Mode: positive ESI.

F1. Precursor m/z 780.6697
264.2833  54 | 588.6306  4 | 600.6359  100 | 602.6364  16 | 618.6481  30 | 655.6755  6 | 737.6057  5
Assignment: Ion formula C47H90NO7+; adduct and structure open. This scan alone may not settle the call. Retention 23.9 min.

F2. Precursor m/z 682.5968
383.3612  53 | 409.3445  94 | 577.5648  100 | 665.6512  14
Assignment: Ion formula C41H80NO6+; adduct and structure open. This scan alone may not settle the call. Retention 24.7 min.

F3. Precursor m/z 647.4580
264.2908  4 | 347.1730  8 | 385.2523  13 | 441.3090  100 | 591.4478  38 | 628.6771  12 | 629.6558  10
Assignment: Ion formula probably C42H64O3P+. This scan alone may not settle the call. Retention 24.8 min.

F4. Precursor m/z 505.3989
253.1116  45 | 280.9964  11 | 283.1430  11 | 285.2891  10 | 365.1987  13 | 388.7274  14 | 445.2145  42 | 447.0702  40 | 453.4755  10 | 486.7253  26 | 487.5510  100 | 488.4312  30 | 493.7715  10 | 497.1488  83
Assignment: Ion formula probably C30H53N2O4+. This scan alone may not settle the call. Retention 25.0 min.

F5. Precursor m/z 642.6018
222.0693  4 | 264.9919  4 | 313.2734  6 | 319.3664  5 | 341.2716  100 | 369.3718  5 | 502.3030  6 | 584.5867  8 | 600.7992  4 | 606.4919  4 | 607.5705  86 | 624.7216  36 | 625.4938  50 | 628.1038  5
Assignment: Ion formula C39H80NO5+; adduct and structure open. Retention 25.0 min.

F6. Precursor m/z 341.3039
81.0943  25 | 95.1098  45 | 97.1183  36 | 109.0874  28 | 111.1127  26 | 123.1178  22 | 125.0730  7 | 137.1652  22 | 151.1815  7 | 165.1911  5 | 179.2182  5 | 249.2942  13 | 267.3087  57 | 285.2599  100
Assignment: Ion formula C21H41O3+; adduct and structure open. This scan alone may not settle the call. Some main peaks are unassigned, so the spectrum may be mixed. Retention 25.0 min.

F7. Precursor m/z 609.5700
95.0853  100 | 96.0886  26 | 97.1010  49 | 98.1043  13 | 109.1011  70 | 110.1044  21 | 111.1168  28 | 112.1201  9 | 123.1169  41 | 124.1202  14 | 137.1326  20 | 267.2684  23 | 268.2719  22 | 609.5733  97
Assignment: Small ions: 137.1326 C10H17+, 123.1169 C9H15+, 111.1168 C8H15+, 109.1011 C8H13+, 97.1010 C7H13+, 95.0853 C7H11+. Tentative formulas, best first: C41H73N2O+, score 0.28. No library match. Retention 25.0 min.

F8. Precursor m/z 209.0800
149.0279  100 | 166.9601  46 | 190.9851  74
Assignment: Ion formula probably C11H13O4+. This scan alone may not settle the call. Some main peaks are unassigned, so the spectrum may be mixed. Retention 25.1 min.

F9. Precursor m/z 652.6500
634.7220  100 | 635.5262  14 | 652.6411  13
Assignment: Ion formula C42H84NO3+; adduct and structure open. The selected precursor is its M+2 isotope peak. Retention 25.3 min.

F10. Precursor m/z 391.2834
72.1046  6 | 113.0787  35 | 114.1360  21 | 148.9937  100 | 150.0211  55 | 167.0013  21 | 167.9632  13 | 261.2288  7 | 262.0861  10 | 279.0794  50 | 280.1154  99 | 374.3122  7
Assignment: Ion formula C24H39O4+; adduct and structure open. This scan alone may not settle the call. Some main peaks are unassigned, so the spectrum may be mixed. Retention 25.3 min.

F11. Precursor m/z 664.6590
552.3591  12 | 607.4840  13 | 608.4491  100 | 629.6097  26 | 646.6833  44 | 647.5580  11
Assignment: Ion formula probably C43H86NO3+. This scan alone may not settle the call. Some main peaks are unassigned, so the spectrum may be mixed. Retention 25.5 min.

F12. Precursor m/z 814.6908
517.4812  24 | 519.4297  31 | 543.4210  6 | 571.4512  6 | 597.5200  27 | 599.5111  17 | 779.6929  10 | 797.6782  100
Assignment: Ion formula C51H92NO6+; adduct and structure open. Some main peaks are unassigned, so the spectrum may be mixed. Retention 25.7 min.

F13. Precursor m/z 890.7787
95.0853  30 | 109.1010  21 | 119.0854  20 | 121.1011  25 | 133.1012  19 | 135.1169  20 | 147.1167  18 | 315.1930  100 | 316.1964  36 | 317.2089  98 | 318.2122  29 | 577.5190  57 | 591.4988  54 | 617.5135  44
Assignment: Ion formula probably C55H104NO7+. Estimated probability 0.80. Retention 25.8 min.
Peak formulas, by exact mass: 617.5135 = C39H69O5+ | 591.4988 = C37H67O5+ | 577.5190 = C37H69O4+ | 147.1167 = C11H15+ | 135.1169 = C10H15+ | 133.1012 = C10H13+ | 121.1011 = C9H13+ | 119.0854 = C9H11+ | 109.1010 = C8H13+ | 95.0853 = C7H11+

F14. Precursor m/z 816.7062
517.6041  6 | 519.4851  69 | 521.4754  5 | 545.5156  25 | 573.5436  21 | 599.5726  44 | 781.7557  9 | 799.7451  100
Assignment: Ion formula probably C51H94NO6+. Retention 26.1 min.

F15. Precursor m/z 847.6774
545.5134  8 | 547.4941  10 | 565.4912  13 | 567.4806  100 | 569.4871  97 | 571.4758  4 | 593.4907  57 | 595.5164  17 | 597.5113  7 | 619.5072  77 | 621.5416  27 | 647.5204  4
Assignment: Ion formula C53H92NaO6+; adduct and structure open. This scan alone may not settle the call. Retention 26.2 min.

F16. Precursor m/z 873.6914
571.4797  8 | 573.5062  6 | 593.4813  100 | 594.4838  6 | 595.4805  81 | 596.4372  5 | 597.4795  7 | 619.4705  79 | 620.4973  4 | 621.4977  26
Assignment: Ion formula probably C55H94NaO6+. This scan alone may not settle the call. Retention 26.3 min.

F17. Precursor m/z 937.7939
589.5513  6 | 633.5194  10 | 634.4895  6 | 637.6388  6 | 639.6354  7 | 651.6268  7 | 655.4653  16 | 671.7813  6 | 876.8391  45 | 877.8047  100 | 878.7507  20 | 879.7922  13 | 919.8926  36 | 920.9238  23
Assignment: Ion formula probably C59H105N2O6+. Another ion of the same compound would help confirm this. Retention 26.8 min.

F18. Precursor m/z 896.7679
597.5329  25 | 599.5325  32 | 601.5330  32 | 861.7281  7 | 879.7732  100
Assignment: Ion formula probably C57H102NO6+. Retention 26.9 min.

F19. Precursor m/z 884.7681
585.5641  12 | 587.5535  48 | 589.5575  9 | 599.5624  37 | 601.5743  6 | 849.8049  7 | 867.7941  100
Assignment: Ion formula probably C56H102NO6+. Some main peaks are unassigned, so the spectrum may be mixed. Retention 27.0 min.

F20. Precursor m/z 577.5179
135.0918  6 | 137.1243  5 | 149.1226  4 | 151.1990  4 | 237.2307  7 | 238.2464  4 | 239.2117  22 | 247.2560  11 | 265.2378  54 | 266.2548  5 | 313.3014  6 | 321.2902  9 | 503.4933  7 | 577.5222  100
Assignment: Small ions: 135.0918 C8H11N2+. Formula: undetermined. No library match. Retention 27.5 min.

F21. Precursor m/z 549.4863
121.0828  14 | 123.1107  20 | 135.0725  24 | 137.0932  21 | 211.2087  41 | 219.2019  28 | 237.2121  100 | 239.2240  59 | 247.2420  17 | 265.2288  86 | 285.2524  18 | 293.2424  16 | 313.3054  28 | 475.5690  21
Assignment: Ion formula C35H65O4+; adduct and structure open. This scan alone may not settle the call. Retention 27.6 min.

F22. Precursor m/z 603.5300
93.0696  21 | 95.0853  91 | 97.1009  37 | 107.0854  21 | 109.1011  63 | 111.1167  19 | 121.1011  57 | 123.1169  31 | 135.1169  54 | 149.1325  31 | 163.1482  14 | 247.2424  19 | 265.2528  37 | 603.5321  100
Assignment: Tentative formulas, best first: C34H71N2O6+, score 0.75. If C34H71N2O6+: fragments: 265.2528 C18H33O+, 247.2424 C18H31+, 163.1482 C12H19+, 149.1325 C11H17+, 135.1169 C10H15+, 123.1169 C9H15+, 121.1011 C9H13+, 111.1167 C8H15+, 109.1011 C8H13+, 107.0854 C8H11+, 97.1009 C7H13+, 95.0853 C7H11+, 93.0696 C7H9+. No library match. Retention 27.7 min.

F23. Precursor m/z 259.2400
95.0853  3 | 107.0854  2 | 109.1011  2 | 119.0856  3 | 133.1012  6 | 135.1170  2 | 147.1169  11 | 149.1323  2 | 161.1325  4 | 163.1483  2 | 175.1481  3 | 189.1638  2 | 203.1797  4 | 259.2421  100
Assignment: Small ions: 149.1323 C11H17+, 109.1011 C8H13+, 107.0854 C8H11+, 95.0853 C7H11+. Formula: undetermined. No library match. Retention 28.4 min.

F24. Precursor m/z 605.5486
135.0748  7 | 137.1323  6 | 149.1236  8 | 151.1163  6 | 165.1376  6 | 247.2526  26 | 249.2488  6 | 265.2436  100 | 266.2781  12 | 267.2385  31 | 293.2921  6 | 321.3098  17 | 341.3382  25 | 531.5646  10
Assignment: Ion formula C39H73O4+; adduct and structure open. This scan alone may not settle the call. Retention 28.5 min.

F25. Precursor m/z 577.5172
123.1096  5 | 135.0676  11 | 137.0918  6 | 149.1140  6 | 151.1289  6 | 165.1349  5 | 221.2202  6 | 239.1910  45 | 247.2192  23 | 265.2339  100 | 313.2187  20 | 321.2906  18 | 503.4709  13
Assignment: Ion formula C37H69O4+; adduct and structure open. This scan alone may not settle the call. Retention 28.5 min.

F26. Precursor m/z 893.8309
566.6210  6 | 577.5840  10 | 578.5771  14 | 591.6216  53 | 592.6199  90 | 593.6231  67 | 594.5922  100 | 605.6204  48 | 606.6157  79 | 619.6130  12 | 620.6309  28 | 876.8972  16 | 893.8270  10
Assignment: Ion formula probably C56H110NO6+. The selected precursor is its M+1 isotope peak. Estimated probability 0.62. Retention 28.7 min.

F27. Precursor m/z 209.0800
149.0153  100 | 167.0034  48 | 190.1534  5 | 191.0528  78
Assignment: Ion formula probably C11H13O4+. This scan alone may not settle the call. Some main peaks are unassigned, so the spectrum may be mixed. Retention 29.3 min.

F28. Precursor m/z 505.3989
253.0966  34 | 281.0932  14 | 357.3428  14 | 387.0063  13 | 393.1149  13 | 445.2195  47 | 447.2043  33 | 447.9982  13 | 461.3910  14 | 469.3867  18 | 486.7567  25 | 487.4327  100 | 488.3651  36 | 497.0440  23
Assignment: Ion formula probably C30H53N2O4+. Retention 29.4 min.

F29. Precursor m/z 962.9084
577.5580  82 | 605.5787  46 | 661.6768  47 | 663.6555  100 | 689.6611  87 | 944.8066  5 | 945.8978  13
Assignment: Ion formula C61H120NO6+; adduct and structure open. This scan alone may not settle the call. Retention 30.0 min.

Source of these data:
Acquired on: LTQ Velos ETD
Preparation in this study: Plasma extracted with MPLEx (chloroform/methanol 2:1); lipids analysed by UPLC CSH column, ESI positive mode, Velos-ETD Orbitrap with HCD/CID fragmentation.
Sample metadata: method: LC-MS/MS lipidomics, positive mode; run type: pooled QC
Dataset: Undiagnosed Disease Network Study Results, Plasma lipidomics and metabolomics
